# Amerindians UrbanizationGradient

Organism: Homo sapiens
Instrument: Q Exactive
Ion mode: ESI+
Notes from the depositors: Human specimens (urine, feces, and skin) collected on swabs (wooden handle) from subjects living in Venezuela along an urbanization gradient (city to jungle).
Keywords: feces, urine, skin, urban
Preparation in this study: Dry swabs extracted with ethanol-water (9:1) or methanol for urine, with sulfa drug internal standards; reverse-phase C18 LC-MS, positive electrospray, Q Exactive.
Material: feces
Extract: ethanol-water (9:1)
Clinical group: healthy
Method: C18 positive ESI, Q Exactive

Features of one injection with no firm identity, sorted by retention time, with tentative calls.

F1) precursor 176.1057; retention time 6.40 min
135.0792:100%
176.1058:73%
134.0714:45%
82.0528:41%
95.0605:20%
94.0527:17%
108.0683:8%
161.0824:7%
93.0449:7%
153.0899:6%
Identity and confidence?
Small ions: 134.0714 C7H8N3+.

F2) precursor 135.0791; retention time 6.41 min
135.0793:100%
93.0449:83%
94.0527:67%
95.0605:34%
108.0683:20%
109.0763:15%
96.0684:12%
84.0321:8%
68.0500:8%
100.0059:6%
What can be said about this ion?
Losses from the precursor: HCN to 108.0683. Small ions: 95.0605 C5H7N2+, 93.0449 C5H5N2+, 68.0500 C4H6N+.

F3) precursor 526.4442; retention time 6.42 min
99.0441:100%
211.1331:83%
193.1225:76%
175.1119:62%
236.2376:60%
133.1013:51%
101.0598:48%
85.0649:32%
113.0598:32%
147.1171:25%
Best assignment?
Formula candidates: C31H60NO5+ (100% of fragment height). Small ions: 147.1171 C11H15+, 85.0649 C5H9O+.

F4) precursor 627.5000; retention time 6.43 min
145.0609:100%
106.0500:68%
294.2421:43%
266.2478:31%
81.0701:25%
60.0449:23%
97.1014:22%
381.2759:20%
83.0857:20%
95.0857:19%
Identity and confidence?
Small ions: 145.0609 C5H9N2O3+, 106.0500 C3H8NO3+, 97.1014 C7H13+, 95.0857 C7H11+, 83.0857 C6H11+, 81.0701 C6H9+, 60.0449 C2H6NO+.

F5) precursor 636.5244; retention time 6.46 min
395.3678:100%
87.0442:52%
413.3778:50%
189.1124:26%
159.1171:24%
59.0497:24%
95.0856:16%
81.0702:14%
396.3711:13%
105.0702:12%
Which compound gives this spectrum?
Ion formula probably C38H70NO6+. (p = 0.81).
Assigned peaks: 413.3778 C29H49O+; 189.1124 C9H17O4+; 159.1171 C12H15+; 105.0702 C8H9+; 95.0856 C7H11+; 87.0442 C4H7O2+; 81.0702 C6H9+; 59.0497 C3H7O+

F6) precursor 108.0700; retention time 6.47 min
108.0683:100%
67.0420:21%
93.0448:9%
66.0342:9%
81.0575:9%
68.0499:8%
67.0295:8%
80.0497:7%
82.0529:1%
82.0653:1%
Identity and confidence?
Small ions: 93.0448 C5H5N2+, 80.0497 C5H6N+, 68.0499 C4H6N+, 67.0295 C3H3N2+, 66.0342 C4H4N+.

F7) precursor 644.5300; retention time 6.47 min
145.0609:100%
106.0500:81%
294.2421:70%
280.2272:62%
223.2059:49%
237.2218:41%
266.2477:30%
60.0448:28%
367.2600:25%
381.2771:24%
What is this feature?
Small ions: 145.0609 C5H9N2O3+, 106.0500 C3H8NO3+, 60.0448 C2H6NO+.

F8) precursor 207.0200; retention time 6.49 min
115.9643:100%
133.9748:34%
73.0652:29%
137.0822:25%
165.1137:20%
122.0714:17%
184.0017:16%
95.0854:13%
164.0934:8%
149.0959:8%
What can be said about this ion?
Unassigned.

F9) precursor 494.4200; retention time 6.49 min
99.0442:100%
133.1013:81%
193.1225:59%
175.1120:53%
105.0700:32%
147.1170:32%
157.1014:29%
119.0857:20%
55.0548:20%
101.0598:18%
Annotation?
C30H56NO4+; most likely C30H52O4 as [M+NH4]+. No structure assigned. (p = 0.81).
Assigned peaks: 193.1225 C12H17O2+; 175.1120 C12H15O+; 157.1014 C12H13+; 147.1170 C11H15+; 119.0857 C9H11+; 105.0700 C8H9+; 101.0598 C5H9O2+; 99.0442 C5H7O2+; 55.0548 C4H7+

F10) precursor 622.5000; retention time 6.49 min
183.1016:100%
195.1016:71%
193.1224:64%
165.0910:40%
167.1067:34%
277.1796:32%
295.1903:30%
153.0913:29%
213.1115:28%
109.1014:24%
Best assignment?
Small ions: 109.1014 C8H13+.

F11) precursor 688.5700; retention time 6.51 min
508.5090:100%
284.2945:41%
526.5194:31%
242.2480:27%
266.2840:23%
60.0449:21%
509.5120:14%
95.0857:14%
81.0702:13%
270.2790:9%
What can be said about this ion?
A weak lead: HexCer 33:0;O2, C39H77NO8, [M+H]+. (p = 0.59).
Assigned peaks: 526.5194 C33H68NO3+; 508.5090 C33H66NO2+; 284.2945 C18H38NO+; 270.2790 C17H36NO+; 266.2840 C18H36N+; 242.2480 C15H32NO+; 95.0857 C7H11+; 81.0702 C6H9+; 60.0449 C2H6NO+

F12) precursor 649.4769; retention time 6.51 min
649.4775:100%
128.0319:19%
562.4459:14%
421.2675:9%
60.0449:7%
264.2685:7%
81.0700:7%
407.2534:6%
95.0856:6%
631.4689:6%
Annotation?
[M+Na]+ of C35H66N2O7; a weak lead is CCCCCCCCCCCCCCCCC(=O)OC(CCCCCC)CCCCCC(=O)NCC(=O)NC(CO)C(=O)O or something close to it. This ion alone may not settle the call. (p = 0.51).
Assigned peaks: 649.4775 precursor; 631.4689 C35H64N2NaO6+ (loss of H2O); 421.2675 C21H38N2NaO5+; 407.2534 C20H36N2NaO5+; 264.2685 C18H34N+; 128.0319 C3H7NNaO3+; 95.0856 C7H11+; 81.0700 C6H9+; 60.0449 C2H6NO+

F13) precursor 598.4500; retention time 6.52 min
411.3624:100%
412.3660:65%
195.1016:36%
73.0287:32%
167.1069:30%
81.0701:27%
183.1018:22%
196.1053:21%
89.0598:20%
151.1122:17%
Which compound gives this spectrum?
C30H64NO10+; most likely C30H60O10 as [M+NH4]+. No structure assigned. This scan alone may not settle the call. (p = 0.75).
Chance of each structure for C30H60O10 [M+NH4]+: CCCCCCCCCCCCCC(=O)OCCOCCOCCOCCOCCOCCOCCOCCO: 0.34; none of these: 0.66
Assigned peaks: 195.1016 C11H15O3+; 183.1018 C10H15O3+; 167.1069 C10H15O2+; 151.1122 C10H15O+; 89.0598 C4H9O2+; 81.0701 C6H9+; 73.0287 C3H5O2+

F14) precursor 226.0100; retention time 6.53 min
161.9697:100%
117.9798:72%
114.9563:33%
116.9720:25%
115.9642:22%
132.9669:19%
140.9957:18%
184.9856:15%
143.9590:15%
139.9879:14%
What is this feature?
Likely inorganic or metal-containing ion. (p = 0.80)

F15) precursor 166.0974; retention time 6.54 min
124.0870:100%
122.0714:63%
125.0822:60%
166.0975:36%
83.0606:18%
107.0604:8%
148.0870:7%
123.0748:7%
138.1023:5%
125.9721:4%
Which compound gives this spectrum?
C8H12N3O+; most likely C8H11N3O as [M+H]+. No structure assigned. (p = 0.89).
Chance of each structure for C8H11N3O [M+H]+: N-[(2-methylpyrimidin-4-yl)methyl]acetamide, CC(=O)NCc1ccnc(C)n1: 0.05; CC(=O)Cc1cnc(C)nc1N (in silico): 0.05; Cc1ncc(CCC=O)c(N)n1 (in silico): 0.03; none of these: 0.87
Assigned peaks: 166.0975 precursor; 148.0870 C8H10N3+ (loss of H2O); 138.1023 C7H12N3+ (loss of CO); 124.0870 C6H10N3+ (loss of C2H2O); 122.0714 C6H8N3+ (loss of C2H4O); 107.0604 C6H7N2+ (loss of C2H5NO); 83.0606 C4H7N2+ (loss of C4H5NO)
